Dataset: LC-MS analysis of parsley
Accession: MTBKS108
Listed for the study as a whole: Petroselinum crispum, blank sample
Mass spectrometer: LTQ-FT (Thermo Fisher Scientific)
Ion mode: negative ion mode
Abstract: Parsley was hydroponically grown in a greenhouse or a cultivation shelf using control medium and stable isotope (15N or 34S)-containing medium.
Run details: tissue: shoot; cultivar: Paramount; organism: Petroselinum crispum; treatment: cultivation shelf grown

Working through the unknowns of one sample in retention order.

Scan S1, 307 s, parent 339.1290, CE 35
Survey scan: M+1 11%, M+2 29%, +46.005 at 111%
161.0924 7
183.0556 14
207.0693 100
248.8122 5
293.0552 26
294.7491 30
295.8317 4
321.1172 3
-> Candidate ion formulas, none certain: C18H19N4OS-, score 0.23.

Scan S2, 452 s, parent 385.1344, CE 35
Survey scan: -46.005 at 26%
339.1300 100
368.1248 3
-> Tentative composition C14H25O12-.
Peak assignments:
- m/z 339.1300 C13H23O10-

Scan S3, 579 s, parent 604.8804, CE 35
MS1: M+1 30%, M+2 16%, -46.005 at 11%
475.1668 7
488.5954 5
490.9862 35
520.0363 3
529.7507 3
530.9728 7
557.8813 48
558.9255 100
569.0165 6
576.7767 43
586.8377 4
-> Reads as inorganic or metal-containing ion.
